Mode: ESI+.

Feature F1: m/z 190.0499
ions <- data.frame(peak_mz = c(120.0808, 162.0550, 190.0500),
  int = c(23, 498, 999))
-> Tentatively Kynurenic acid, O=C(O)c1cc(=O)c2ccccc2[nH]1 (C10H7NO3, [M+H]+). Retention time: 2.7 min.
Peak assignments: 190.0500 = precursor; 162.0550 = C9H8NO2+ loss of CO
Candidates for C10H7NO3 [M+H]+, with the chance of each: 61% Kynurenic acid, O=C(O)c1cc(=O)c2ccccc2[nH]1; 5% 8-hydroxy-2-quinolinecarboxylic acid, O=C(O)c1ccc2cccc(O)c2n1; 34% none of these

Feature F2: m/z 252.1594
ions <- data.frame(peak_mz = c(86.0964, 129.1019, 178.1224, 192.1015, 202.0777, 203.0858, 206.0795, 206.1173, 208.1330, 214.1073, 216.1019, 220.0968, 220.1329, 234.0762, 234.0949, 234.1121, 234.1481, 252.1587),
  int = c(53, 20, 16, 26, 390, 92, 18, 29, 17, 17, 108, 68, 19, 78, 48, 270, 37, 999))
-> Composition C14H22NO3+; not identified further. This ion alone may not settle the call. Retention time: 2.7 min.

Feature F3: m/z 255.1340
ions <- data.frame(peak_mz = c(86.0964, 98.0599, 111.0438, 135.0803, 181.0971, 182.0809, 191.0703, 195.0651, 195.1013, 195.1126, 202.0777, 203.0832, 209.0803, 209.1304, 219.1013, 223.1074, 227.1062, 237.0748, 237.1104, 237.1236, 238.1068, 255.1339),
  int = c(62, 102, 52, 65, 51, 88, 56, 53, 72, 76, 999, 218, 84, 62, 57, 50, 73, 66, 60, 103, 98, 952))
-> Composition C12H19N2O4+; not identified further. This scan alone may not settle the call. Retention time: 2.7 min.

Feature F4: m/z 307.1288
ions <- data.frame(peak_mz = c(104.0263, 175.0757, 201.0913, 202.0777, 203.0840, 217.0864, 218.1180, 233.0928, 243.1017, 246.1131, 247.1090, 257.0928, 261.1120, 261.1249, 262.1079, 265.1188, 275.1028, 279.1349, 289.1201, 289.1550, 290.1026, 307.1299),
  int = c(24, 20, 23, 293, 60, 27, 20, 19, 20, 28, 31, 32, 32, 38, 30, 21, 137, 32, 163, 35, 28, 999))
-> Ion formula probably C15H19N2O5+. Retention time: 2.7 min.

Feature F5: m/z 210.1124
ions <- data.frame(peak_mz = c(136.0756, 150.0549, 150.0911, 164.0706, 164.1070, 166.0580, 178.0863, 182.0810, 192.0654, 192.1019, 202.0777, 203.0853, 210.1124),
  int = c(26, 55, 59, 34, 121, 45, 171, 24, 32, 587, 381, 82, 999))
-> Ion C11H16NO3+, likely [M+H]+ of C11H15NO3; structure open. Retention time: 2.7 min.
Peak assignments: 210.1124 = precursor; 192.1019 = C11H14NO2+ loss of H2O; 182.0810 = C9H12NO3+ loss of C2H4; 178.0863 = C10H12NO2+ loss of CH4O; 164.1070 = C10H14NO+ loss of CH2O2; 164.0706 = C9H10NO2+ loss of C2H6O; 150.0911 = C9H12NO+ loss of C2H4O2; 150.0549 = C8H8NO2+ loss of C3H8O; 136.0756 = C8H10NO+ loss of C3H6O2

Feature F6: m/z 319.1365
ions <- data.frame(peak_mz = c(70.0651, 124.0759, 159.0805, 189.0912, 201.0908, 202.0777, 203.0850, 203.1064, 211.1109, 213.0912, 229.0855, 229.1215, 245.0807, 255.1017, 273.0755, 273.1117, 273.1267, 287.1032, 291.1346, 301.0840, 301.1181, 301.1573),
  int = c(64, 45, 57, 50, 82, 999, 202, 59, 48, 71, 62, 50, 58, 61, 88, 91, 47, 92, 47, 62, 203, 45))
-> Probably not a sample metabolite as such: calcium adduct ion, CaC12H27N2O3S+. Retention time: 2.7 min.

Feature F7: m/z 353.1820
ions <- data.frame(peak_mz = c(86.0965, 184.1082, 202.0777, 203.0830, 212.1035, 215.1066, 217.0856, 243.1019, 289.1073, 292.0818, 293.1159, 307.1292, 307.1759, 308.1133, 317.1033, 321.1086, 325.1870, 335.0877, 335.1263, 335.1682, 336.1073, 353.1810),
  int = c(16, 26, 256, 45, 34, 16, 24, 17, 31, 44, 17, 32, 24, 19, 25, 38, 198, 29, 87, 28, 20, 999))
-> Composition C16H25N4O5+; not identified further. This scan alone may not settle the call. Retention time: 2.8 min.

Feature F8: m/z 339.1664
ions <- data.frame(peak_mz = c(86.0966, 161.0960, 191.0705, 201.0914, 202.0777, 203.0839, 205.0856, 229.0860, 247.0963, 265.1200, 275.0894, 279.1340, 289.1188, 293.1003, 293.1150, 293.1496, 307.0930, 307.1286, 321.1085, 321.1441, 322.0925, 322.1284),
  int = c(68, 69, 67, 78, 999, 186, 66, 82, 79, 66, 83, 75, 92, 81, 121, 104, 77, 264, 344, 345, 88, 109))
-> Ion formula probably C15H23N4O5+. This spectrum alone may not be enough to confirm it. Retention time: 2.8 min.

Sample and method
Listed for the study as a whole: Synechococcus, environmental samples
Acquired on: Orbitrap Exploris 480
Sample: method: Pos mode, MS2, Orbitrap Exploris 480, C18; material: marine DOM extract only
Study: DOM Interlab Ring Trial LCMS - Lab 26
